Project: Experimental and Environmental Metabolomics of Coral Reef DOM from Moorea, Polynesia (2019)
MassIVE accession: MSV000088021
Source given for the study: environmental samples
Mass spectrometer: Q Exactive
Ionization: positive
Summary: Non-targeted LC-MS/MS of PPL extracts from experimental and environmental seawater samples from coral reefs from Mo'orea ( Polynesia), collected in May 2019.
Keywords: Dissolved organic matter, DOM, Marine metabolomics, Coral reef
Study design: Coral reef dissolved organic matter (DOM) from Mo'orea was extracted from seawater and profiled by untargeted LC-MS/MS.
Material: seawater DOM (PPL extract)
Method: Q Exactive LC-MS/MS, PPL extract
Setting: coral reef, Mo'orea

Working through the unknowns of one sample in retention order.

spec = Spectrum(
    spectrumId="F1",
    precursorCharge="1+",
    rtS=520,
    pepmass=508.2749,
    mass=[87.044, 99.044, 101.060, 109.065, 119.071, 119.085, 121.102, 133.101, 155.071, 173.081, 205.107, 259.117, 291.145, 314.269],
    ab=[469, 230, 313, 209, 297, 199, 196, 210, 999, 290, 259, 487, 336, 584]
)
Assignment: Best ion formula, uncertain: C23H42NO11+.
Assigned peaks: 87.044: C4H7O2+; 99.044: C5H7O2+; 101.060: C5H9O2+; 109.065: C7H9O+; 119.071: C5H11O3+; 119.085: C9H11+; 121.102: C9H13+; 133.101: C10H13+; 155.071: C8H11O3+; 173.081: C8H13O4+; 205.107: C9H17O5+; 259.117: C12H19O6+; 291.145: C13H23O7+; 314.269: C18H36NO3+

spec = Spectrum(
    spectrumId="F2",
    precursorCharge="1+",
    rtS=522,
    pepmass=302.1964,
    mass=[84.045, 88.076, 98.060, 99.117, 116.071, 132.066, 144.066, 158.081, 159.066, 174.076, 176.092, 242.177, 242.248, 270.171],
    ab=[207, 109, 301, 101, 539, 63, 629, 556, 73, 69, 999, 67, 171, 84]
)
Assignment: [M+H]+ of C15H27NO5; probably Glu-C10:0, CCCCCCCCCC(=O)NC(CCC(=O)O)C(=O)O or a near isomer. Likely class: Carboxylic acids and derivatives.
Assigned peaks: 84.045: C4H6NO+; 88.076: C4H10NO+; 98.060: C5H8NO+; 99.117: C7H15+; 116.071: C5H10NO2+; 132.066: C5H10NO3+; 144.066: C6H10NO3+; 158.081: C7H12NO3+; 159.066: C7H11O4+; 174.076: C7H12NO4+; 176.092: C7H14NO4+; 270.171: C14H24NO4+ loss of CH4O

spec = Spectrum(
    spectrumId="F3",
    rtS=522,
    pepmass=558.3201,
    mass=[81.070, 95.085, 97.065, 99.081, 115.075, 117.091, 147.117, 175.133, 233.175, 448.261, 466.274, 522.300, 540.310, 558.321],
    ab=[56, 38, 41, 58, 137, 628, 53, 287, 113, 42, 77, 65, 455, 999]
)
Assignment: Losses from the precursor: H2O to 540.310. Small ions: 147.117 C11H15+, 117.091 C6H13O2+, 115.075 C6H11O2+, 99.081 C6H11O+, 97.065 C6H9O+, 95.085 C7H11+, 81.070 C6H9+. Tentative formulas, best first: C35H44NO5+, score 0.48. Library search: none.

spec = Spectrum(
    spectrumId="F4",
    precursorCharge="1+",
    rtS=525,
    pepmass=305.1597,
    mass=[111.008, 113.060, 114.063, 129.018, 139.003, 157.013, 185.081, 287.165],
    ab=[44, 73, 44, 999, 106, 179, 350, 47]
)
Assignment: [M+H]+ of C14H24O7; a weak lead is 1,3-Dibutyl citrate, CCCCOC(=O)CC(O)(CC(=O)OCCCC)C(=O)O or something close to it. Likely class: Carboxylic acids and derivatives.
Assigned peaks: 111.008: C5H3O3+; 113.060: C6H9O2+; 129.018: C5H5O4+; 157.013: C6H5O5+; 185.081: C9H13O4+

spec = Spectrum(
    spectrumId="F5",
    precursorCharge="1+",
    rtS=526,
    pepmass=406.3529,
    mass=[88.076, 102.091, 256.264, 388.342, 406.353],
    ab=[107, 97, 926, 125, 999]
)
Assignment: [M+H]+ of C22H47NO5; probably CCCCCCCCCCCCN(CCO)CCOCCOCCOCCO or a near isomer. Likely class: Organonitrogen compounds.
Ranked candidates for C22H47NO5 [M+H]+: CCCCCCCCCCCCN(CCO)CCOCCOCCOCCO: 0.72; something else: 0.28
Assigned peaks: 88.076: C4H10NO+; 102.091: C5H12NO+; 256.264: C16H34NO+; 388.342: C22H46NO4+ loss of H2O; 406.353: C22H48NO5+ (precursor)

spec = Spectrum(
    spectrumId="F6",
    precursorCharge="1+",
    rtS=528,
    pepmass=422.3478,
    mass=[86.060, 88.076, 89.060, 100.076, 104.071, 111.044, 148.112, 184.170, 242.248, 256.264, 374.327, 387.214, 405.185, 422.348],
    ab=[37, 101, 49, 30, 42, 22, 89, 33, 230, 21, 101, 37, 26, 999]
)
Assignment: Best ion formula, uncertain: C22H48NO6+.
Assigned peaks: 86.060: C4H8NO+; 88.076: C4H10NO+; 100.076: C5H10NO+; 104.071: C4H10NO2+; 111.044: C6H7O2+; 148.112: C10H14N+; 184.170: C11H22NO+; 242.248: C15H32NO+; 256.264: C16H34NO+; 374.327: C21H44NO4+ loss of CH4O2; 422.348: C22H48NO6+ (precursor)

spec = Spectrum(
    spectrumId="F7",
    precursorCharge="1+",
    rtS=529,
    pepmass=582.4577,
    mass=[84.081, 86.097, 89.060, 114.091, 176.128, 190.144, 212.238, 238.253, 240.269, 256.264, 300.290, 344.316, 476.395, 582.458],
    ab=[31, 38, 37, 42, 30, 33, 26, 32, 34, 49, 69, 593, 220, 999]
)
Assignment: Ion C30H64NO9+, likely [M+H]+ of C30H63NO9; structure open.
Ranked candidates for C30H63NO9 [M+H]+: CCCCCCCCCCCCN(CCOCCOCCO)CCOCCOCCOCCOCCOCCO (in silico): 0.22; something else: 0.78
Assigned peaks: 84.081: C5H10N+; 86.097: C5H12N+; 89.060: C4H9O2+; 114.091: C6H12NO+; 176.128: C8H18NO3+; 190.144: C9H20NO3+; 212.238: C14H30N+; 238.253: C16H32N+; 240.269: C16H34N+; 256.264: C16H34NO+; 300.290: C18H38NO2+; 344.316: C20H42NO3+; 476.395: C26H54NO6+; 582.458: C30H64NO9+ (precursor)

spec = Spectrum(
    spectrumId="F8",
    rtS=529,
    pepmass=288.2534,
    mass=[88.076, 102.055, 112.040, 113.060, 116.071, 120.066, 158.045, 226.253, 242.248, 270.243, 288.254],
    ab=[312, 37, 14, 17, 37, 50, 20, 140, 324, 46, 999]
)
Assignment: [M+H]+ of C16H33NO3; a weak lead is CCCCCCCCCCCCCNC(CO)C(=O)O or something close to it. Likely class: Carboxylic acids and derivatives.
Assigned peaks: 88.076: C4H10NO+; 102.055: C4H8NO2+; 113.060: C6H9O2+; 116.071: C5H10NO2+; 120.066: C4H10NO3+; 226.253: C15H32N+ loss of CH2O3; 242.248: C15H32NO+ loss of CH2O2; 270.243: C16H32NO2+ loss of H2O; 288.254: C16H34NO3+ (precursor)

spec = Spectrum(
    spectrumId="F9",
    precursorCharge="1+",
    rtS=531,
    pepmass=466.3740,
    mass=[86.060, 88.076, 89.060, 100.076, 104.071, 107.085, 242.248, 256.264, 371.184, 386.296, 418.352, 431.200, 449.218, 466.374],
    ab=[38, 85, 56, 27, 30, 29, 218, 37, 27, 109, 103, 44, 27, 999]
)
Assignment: Best ion formula, uncertain: C24H52NO7+.
Assigned peaks: 86.060: C4H8NO+; 88.076: C4H10NO+; 100.076: C5H10NO+; 104.071: C4H10NO2+; 107.085: C8H11+; 242.248: C15H32NO+; 256.264: C16H34NO+; 418.352: C23H48NO5+ loss of CH4O2; 466.374: C24H52NO7+ (precursor)

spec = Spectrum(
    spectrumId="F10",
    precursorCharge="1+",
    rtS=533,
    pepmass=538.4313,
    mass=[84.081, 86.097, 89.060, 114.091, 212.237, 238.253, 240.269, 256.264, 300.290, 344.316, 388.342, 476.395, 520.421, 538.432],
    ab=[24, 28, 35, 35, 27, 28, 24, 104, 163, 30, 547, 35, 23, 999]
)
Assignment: [M+H]+ of C28H59NO8; probably CCCCCCCCCCCCN(CCOCCOCCOCCO)CCOCCOCCOCCO or a near isomer. Likely class: Organonitrogen compounds.
Ranked candidates for C28H59NO8 [M+H]+: CCCCCCCCCCCCN(CCOCCOCCOCCO)CCOCCOCCOCCO: 0.74; something else: 0.26
Assigned peaks: 84.081: C5H10N+; 86.097: C5H12N+; 114.091: C6H12NO+; 212.237: C14H30N+; 238.253: C16H32N+; 240.269: C16H34N+; 256.264: C16H34NO+; 300.290: C18H38NO2+; 344.316: C20H42NO3+; 388.342: C22H46NO4+; 476.395: C26H54NO6+ loss of C2H6O2; 520.421: C28H58NO7+ loss of H2O; 538.432: C28H60NO8+ (precursor)

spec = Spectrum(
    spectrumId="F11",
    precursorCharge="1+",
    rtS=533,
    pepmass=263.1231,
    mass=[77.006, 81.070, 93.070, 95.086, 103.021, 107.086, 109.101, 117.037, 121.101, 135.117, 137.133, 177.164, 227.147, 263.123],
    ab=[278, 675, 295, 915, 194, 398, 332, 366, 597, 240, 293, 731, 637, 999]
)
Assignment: Best ion formula, uncertain: C13H24ClOS+.
Assigned peaks: 77.006: C2H5OS+; 81.070: C6H9+; 93.070: C7H9+; 95.086: C7H11+; 103.021: C4H7OS+; 107.086: C8H11+; 109.101: C8H13+; 117.037: C5H9OS+; 121.101: C9H13+; 135.117: C10H15+; 137.133: C10H17+; 177.164: C13H21+ loss of H3ClOS; 227.147: C13H23OS+ loss of HCl; 263.123: C13H24ClOS+ (precursor)

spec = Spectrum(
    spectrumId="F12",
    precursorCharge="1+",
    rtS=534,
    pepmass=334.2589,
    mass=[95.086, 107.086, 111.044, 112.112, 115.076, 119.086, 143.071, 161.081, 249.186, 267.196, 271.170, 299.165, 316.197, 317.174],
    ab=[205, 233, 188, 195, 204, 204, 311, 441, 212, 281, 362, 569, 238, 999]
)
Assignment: Best ion formula, uncertain: C17H36NO5+.
Assigned peaks: 95.086: C7H11+; 107.086: C8H11+; 111.044: C6H7O2+; 115.076: C6H11O2+; 119.086: C9H11+; 143.071: C7H11O3+; 161.081: C7H13O4+; 249.186: C16H25O2+ loss of CH11NO3; 267.196: C16H27O3+ loss of CH9NO2

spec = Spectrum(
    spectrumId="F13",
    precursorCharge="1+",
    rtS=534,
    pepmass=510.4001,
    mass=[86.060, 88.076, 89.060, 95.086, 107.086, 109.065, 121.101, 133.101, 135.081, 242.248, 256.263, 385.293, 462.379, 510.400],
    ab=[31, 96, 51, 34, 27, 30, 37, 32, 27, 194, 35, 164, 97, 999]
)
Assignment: Best ion formula, uncertain: C26H56NO8+. This spectrum alone may not be enough to confirm it.
Assigned peaks: 89.060: C4H9O2+; 95.086: C7H11+; 107.086: C8H11+; 109.065: C7H9O+; 121.101: C9H13+; 133.101: C10H13+; 135.081: C9H11O+; 242.248: C15H32NO+; 256.263: C16H34NO+; 462.379: C25H52NO6+ loss of CH4O2; 510.400: C26H56NO8+ (precursor)

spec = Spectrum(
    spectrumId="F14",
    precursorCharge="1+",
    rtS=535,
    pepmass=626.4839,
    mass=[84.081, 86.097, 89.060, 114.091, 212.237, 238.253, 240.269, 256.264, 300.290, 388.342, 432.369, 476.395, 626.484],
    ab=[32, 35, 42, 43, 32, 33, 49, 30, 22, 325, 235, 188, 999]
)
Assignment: Best ion formula, uncertain: C32H68NO10+. This ion alone may not settle the call.
Assigned peaks: 84.081: C5H10N+; 86.097: C5H12N+; 89.060: C4H9O2+; 114.091: C6H12NO+; 212.237: C14H30N+; 238.253: C16H32N+; 240.269: C16H34N+; 256.264: C16H34NO+; 300.290: C18H38NO2+; 388.342: C22H46NO4+; 432.369: C24H50NO5+; 476.395: C26H54NO6+; 626.484: C32H68NO10+ (precursor)

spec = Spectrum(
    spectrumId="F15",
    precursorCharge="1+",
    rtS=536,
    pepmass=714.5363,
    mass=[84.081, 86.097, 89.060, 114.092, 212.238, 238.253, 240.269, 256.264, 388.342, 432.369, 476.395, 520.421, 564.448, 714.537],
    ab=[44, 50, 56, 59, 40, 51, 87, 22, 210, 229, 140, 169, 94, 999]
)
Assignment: Best ion formula, uncertain: C36H76NO12+.
Ranked candidates for C36H75NO12 [M+H]+: CCCCCCCCCCCCN(CCOCCOCCOCCOCCOCCO)CCOCCOCCOCCOCCOCCO (in silico): 0.16; something else: 0.84
Assigned peaks: 84.081: C5H10N+; 86.097: C5H12N+; 89.060: C4H9O2+; 114.092: C6H12NO+; 212.238: C14H30N+; 238.253: C16H32N+; 240.269: C16H34N+; 256.264: C16H34NO+; 388.342: C22H46NO4+; 432.369: C24H50NO5+; 476.395: C26H54NO6+; 520.421: C28H58NO7+; 564.448: C30H62NO8+; 714.537: C36H76NO12+ (precursor)

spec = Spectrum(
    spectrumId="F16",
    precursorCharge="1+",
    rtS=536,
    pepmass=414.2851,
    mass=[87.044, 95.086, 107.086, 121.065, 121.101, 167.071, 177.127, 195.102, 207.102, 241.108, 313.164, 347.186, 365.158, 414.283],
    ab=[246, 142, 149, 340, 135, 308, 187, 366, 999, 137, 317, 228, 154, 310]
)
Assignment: Ion C22H40NO6+, likely [M+NH4]+ of C22H36O6; structure open.
Assigned peaks: 87.044: C4H7O2+; 95.086: C7H11+; 107.086: C8H11+; 121.065: C8H9O+; 121.101: C9H13+; 167.071: C9H11O3+; 177.127: C12H17O+; 195.102: C11H15O3+; 207.102: C12H15O3+; 241.108: C12H17O5+; 313.164: C16H25O6+; 414.283: C22H40NO6+ (precursor)

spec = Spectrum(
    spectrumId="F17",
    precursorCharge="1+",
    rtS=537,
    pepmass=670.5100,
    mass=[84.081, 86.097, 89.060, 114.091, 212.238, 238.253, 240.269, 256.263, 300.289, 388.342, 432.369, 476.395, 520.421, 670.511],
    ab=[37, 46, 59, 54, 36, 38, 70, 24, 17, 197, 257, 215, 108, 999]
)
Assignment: Best ion formula, uncertain: C34H72NO11+. This scan alone may not settle the call.
Ranked candidates for C34H71NO11 [M+H]+: CCCCCCCCCCCCN(CCOCCO)CCOCCOCCOCCOCCOCCOCCOCCOCCO (in silico): 0.06; CCCCCCCCCCCCN(CCOCCOCCO)CCOCCOCCOCCOCCOCCOCCOCCO (in silico): 0.05; something else: 0.89
Assigned peaks: 84.081: C5H10N+; 86.097: C5H12N+; 89.060: C4H9O2+; 114.091: C6H12NO+; 212.238: C14H30N+; 238.253: C16H32N+; 240.269: C16H34N+; 256.263: C16H34NO+; 300.289: C18H38NO2+; 388.342: C22H46NO4+; 432.369: C24H50NO5+; 476.395: C26H54NO6+; 520.421: C28H58NO7+; 670.511: C34H72NO11+ (precursor)

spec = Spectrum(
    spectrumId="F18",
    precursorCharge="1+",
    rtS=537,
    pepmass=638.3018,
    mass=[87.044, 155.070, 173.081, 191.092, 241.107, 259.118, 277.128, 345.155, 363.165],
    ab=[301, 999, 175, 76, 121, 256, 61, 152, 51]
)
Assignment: Likely CC(O)CC(=O)OC(C)CC(=O)OC(C)CC(=O)OC(C)CC(=O)OC(C)CC(=O)OC(C)CC(=O)OC(C)CC(=O)O (C28H44O15, [M+NH4]+).
Ranked candidates for C28H44O15 [M+NH4]+: CC(O)CC(=O)OC(C)CC(=O)OC(C)CC(=O)OC(C)CC(=O)OC(C)CC(=O)OC(C)CC(=O)OC(C)CC(=O)O: 0.75; something else: 0.25
Assigned peaks: 87.044: C4H7O2+; 155.070: C8H11O3+; 173.081: C8H13O4+; 191.092: C8H15O5+; 241.107: C12H17O5+; 259.118: C12H19O6+; 277.128: C12H21O7+; 345.155: C16H25O8+; 363.165: C16H27O9+

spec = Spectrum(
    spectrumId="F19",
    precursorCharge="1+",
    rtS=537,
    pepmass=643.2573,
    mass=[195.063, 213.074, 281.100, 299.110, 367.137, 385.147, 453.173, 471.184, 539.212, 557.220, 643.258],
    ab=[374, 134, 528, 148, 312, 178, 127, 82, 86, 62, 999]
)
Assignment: Likely CC(O)CC(=O)OC(C)CC(=O)OC(C)CC(=O)OC(C)CC(=O)OC(C)CC(=O)OC(C)CC(=O)OC(C)CC(=O)O (C28H44O15, [M+Na]+). Likely class: Carboxylic acids and derivatives.
Ranked candidates for C28H44O15 [M+Na]+: CC(O)CC(=O)OC(C)CC(=O)OC(C)CC(=O)OC(C)CC(=O)OC(C)CC(=O)OC(C)CC(=O)OC(C)CC(=O)O: 0.79; something else: 0.21
Assigned peaks: 195.063: C8H12NaO4+; 213.074: C8H14NaO5+; 281.100: C12H18NaO6+; 299.110: C12H20NaO7+; 367.137: C16H24NaO8+; 385.147: C16H26NaO9+; 453.173: C20H30NaO10+; 471.184: C20H32NaO11+; 557.220: C24H38NaO13+ loss of C4H6O2; 643.258: C28H44NaO15+ (precursor)

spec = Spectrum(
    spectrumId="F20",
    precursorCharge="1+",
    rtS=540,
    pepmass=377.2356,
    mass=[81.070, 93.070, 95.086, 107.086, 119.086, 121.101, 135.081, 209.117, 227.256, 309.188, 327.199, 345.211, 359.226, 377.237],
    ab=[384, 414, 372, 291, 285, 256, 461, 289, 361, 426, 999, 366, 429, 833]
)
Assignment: Best ion formula, uncertain: C19H37O5S+. This spectrum alone may not be enough to confirm it.
Assigned peaks: 81.070: C6H9+; 93.070: C7H9+; 95.086: C7H11+; 107.086: C8H11+; 119.086: C9H11+; 121.101: C9H13+; 135.081: C9H11O+; 309.188: C18H29O2S+ loss of CH8O3; 327.199: C18H31O3S+ loss of CH6O2; 359.226: C19H35O4S+ loss of H2O; 377.237: C19H37O5S+ (precursor)

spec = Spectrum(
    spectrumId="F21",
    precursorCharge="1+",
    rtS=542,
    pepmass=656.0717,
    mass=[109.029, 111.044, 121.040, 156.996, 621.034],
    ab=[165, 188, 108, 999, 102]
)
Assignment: Losses from the precursor: H2O + NH3 to 621.034. Small ions: 111.044 C6H7O2+, 109.029 C6H5O2+. Formula: undetermined. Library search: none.

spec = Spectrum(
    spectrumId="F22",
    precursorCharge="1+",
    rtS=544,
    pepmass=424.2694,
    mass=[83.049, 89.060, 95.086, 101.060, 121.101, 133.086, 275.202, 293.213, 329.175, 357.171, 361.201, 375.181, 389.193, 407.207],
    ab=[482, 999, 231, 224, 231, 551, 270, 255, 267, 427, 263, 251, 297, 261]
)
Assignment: Best ion formula, uncertain: C23H38NO6+.
Assigned peaks: 83.049: C5H7O+; 95.086: C7H11+; 101.060: C5H9O2+; 121.101: C9H13+; 275.202: C18H27O2+; 329.175: C20H25O4+ loss of C3H13NO2; 361.201: C21H29O5+ loss of C2H9NO

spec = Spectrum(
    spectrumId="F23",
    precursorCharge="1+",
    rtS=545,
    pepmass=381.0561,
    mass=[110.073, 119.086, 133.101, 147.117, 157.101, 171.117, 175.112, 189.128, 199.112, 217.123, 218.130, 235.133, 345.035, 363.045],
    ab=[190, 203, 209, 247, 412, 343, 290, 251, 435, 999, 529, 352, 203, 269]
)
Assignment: Losses from the precursor: H2O to 363.045, 2 H2O to 345.035. Small ions: 171.117 C13H15+, 157.101 C12H13+, 147.117 C11H15+, 133.101 C10H13+, 119.086 C9H11+. Tentative formulas, best first: C15H18BrN4O3+, score 0.46; C18H18ClO5S+, score 0.23. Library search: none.

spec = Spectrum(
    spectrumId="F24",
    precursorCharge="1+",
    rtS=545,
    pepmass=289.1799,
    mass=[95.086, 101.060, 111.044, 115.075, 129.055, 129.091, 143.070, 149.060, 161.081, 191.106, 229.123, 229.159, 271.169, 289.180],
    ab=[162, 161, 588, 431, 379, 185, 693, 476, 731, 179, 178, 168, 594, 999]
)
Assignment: The ion is C18H25O3+.
Assigned peaks: 95.086: C7H11+; 101.060: C5H9O2+; 111.044: C6H7O2+; 115.075: C6H11O2+; 129.055: C6H9O3+; 129.091: C7H13O2+; 143.070: C7H11O3+; 149.060: C9H9O2+; 191.106: C12H15O2+ loss of C6H10O; 229.123: C15H17O2+ loss of C3H8O; 229.159: C16H21O+ loss of C2H4O2; 271.169: C18H23O2+ loss of H2O; 289.180: C18H25O3+ (precursor)

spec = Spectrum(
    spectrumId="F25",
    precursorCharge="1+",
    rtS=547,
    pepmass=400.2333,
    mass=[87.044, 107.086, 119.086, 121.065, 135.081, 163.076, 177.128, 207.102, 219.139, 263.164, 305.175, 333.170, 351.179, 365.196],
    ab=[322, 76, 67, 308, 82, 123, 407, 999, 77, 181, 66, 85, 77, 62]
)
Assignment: Ion C20H34NO7+, likely [M+NH4]+ of C20H30O7; structure open.
Ranked candidates for C20H30O7 [M+NH4]+: Cc1cc(CCC(=O)OCCOCCOCC(=O)O)cc(C(C)(C)C)c1O (in silico): 0.10; something else: 0.90
Assigned peaks: 87.044: C4H7O2+; 107.086: C8H11+; 119.086: C9H11+; 121.065: C8H9O+; 135.081: C9H11O+; 163.076: C10H11O2+; 177.128: C12H17O+; 207.102: C12H15O3+; 219.139: C14H19O2+; 263.164: C16H23O3+; 305.175: C18H25O4+ loss of C2H9NO3; 333.170: C19H25O5+ loss of CH9NO2; 365.196: C20H29O6+ loss of H2O + NH3

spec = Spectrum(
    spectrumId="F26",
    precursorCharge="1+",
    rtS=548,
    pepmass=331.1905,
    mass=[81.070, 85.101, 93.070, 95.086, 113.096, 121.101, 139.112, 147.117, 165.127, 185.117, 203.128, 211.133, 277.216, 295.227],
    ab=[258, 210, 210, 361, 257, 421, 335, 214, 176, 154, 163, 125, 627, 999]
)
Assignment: The ion is C20H27O4+.
Assigned peaks: 81.070: C6H9+; 85.101: C6H13+; 93.070: C7H9+; 95.086: C7H11+; 113.096: C7H13O+; 121.101: C9H13+; 139.112: C9H15O+; 147.117: C11H15+; 165.127: C11H17O+; 185.117: C10H17O3+; 203.128: C10H19O4+; 211.133: C12H19O3+

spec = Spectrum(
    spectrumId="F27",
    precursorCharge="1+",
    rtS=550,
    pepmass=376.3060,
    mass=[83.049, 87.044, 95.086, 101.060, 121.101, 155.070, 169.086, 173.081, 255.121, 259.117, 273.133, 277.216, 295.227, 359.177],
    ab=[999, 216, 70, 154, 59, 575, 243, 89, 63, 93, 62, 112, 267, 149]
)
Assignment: Best ion formula, uncertain: C20H42NO5+.
Assigned peaks: 83.049: C5H7O+; 87.044: C4H7O2+; 95.086: C7H11+; 101.060: C5H9O2+; 121.101: C9H13+; 155.070: C8H11O3+; 169.086: C9H13O3+; 173.081: C8H13O4+; 277.216: C18H29O2+ loss of C2H13NO3; 295.227: C18H31O3+ loss of C2H11NO2

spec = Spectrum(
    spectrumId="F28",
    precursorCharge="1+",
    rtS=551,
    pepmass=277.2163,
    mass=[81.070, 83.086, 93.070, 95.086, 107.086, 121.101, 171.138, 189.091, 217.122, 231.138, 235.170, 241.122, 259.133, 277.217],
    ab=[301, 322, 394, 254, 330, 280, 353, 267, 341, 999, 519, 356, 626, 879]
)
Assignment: The ion is C18H29O2+.
Assigned peaks: 81.070: C6H9+; 83.086: C6H11+; 93.070: C7H9+; 95.086: C7H11+; 107.086: C8H11+; 121.101: C9H13+; 171.138: C10H19O2+; 235.170: C15H23O2+ loss of C3H6; 277.217: C18H29O2+ (precursor)

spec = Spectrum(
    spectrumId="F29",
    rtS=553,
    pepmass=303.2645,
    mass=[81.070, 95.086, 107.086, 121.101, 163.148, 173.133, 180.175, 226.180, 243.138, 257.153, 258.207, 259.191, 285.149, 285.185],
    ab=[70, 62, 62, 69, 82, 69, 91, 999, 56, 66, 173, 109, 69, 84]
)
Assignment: Best ion formula, uncertain: C16H35N2O3+.
Assigned peaks: 81.070: C6H9+; 95.086: C7H11+; 107.086: C8H11+; 121.101: C9H13+; 163.148: C12H19+; 226.180: C13H24NO2+ loss of C3H11NO; 258.207: C14H28NO3+ loss of C2H7N
